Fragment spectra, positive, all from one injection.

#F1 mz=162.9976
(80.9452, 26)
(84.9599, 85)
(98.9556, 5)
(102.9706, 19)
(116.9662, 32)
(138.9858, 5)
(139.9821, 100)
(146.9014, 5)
Likely inorganic or metal-containing ion. This scan alone may not settle the call. Confidence 0.75. Elutes at 5 s.

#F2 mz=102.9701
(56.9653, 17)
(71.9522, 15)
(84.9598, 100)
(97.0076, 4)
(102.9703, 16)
Likely inorganic or metal-containing ion. Confidence 0.80. Elutes at 12 s.

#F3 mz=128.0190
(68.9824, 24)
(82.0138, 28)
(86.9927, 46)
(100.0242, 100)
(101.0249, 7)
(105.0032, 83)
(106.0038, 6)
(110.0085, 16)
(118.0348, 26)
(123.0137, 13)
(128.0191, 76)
Probably not a sample metabolite as such: magnesium adduct ion, MgC3H6NO3+. Confidence 0.73. Elutes at 12 s.

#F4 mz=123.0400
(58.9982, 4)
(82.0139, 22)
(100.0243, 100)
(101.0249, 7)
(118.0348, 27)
Probably not a sample metabolite as such: magnesium adduct ion, MgC4H7N2O+. Confidence 0.89. Elutes at 13 s.

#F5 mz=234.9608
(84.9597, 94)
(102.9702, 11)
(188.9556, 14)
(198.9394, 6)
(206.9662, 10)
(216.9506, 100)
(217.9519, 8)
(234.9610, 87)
Likely inorganic or metal-containing ion. Confidence 0.80. Elutes at 13 s.

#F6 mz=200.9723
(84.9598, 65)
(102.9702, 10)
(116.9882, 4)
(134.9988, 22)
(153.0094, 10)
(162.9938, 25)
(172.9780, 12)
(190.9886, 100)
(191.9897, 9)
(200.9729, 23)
Probably not a sample metabolite as such: calcium adduct ion, CaC8H3NO3+. Confidence 0.93. Elutes at 13 s.

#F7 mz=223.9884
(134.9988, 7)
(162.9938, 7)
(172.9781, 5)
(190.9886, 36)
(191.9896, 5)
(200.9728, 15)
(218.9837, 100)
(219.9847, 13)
Likely metal adduct ion. Confidence 0.58. Elutes at 13 s.

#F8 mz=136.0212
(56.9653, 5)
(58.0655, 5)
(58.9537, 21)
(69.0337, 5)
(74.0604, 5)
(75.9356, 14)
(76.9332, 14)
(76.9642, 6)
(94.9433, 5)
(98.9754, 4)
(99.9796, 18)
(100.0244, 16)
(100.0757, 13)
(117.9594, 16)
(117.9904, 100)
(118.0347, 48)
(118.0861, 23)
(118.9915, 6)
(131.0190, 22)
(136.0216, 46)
Likely inorganic or metal-containing ion. This scan alone may not settle the call. Confidence 0.78. Elutes at 13 s.

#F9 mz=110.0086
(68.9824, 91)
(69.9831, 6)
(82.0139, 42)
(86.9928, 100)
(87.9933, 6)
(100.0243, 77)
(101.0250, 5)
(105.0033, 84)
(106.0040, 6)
Probably not a sample metabolite as such: magnesium adduct ion, MgC3H4NO2+. Confidence 0.96. Elutes at 13 s.

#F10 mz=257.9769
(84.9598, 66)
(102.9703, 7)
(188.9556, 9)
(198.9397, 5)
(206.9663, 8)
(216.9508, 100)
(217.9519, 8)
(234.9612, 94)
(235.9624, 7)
Likely inorganic or metal-containing ion. Confidence 0.80. Elutes at 14 s.

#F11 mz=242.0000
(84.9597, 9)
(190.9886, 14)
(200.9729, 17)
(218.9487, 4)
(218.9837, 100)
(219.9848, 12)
Likely inorganic or metal-containing ion. Confidence 0.80. Elutes at 14 s.

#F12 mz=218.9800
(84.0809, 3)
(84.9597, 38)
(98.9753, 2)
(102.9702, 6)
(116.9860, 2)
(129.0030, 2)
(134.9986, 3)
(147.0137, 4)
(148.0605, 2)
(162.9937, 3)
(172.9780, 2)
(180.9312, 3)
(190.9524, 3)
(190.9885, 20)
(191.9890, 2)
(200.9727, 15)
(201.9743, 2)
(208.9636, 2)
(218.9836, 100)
Likely inorganic or metal-containing ion. Confidence 0.80. Elutes at 14 s.

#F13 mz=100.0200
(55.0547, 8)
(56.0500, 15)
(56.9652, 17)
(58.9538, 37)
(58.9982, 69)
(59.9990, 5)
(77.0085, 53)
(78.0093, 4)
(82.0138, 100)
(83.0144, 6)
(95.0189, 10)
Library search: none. Formula: undetermined. Elutes at 15 s.

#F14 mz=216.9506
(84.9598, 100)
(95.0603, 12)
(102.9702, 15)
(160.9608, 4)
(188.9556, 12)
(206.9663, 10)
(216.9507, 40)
Likely inorganic or metal-containing ion. This scan alone may not settle the call. Confidence 0.78. Elutes at 15 s.

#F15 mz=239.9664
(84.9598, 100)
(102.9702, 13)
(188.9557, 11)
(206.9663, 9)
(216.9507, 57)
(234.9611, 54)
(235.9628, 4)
Likely inorganic or metal-containing ion. Confidence 0.80. Elutes at 15 s.

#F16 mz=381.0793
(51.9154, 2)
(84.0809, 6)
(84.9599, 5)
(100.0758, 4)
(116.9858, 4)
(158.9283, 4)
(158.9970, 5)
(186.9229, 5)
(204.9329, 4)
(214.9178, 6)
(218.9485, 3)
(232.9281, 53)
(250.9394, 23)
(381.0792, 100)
Likely inorganic or metal-containing ion. Confidence 0.80. Elutes at 16 s.

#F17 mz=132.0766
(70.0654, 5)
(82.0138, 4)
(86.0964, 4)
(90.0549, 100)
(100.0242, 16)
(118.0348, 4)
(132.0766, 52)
Tentatively Creatine, CN(CC(=O)O)C(=N)N (C4H9N3O2, [M+H]+). Class: Carboxylic acids and derivatives. Confidence 0.58. Elutes at 16 s.
Structure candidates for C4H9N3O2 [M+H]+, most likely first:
  58% Creatine, CN(CC(=O)O)C(=N)N
  4% 2-carbamimidamidopropanoic acid, CC(NC(=N)N)C(=O)O
  38% other
Fragment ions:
  132.0766 C4H10N3O2+ (precursor)
  90.0549 C3H8NO2+

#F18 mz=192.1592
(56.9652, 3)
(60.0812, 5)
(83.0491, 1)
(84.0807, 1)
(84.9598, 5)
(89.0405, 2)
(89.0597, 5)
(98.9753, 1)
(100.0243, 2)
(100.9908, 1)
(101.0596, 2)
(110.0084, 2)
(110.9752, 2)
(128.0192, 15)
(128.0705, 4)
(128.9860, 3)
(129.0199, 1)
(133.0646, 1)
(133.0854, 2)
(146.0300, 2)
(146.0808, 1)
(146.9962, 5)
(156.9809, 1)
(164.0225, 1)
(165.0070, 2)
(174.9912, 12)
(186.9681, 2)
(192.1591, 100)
Best ion formula, uncertain: C9H22NO3+. Elutes at 17 s.

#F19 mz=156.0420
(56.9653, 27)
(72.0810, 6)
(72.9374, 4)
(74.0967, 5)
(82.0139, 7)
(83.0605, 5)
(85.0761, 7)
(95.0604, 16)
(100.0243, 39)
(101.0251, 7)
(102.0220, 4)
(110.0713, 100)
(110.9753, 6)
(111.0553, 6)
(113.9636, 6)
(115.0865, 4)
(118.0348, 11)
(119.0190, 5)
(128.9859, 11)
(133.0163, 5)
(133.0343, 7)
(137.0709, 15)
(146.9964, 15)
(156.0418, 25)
Likely inorganic or metal-containing ion. This scan alone may not settle the call. Confidence 0.78. Elutes at 17 s.

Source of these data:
Species: Rattus norvegicus
Acquired on: Q Exactive
Preparation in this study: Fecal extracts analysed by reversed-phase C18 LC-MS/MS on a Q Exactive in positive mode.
Treatment: control diet
Setting: chronic disruption of rhythms
Material: feces
Study: ONR Primary - Rat - fecal
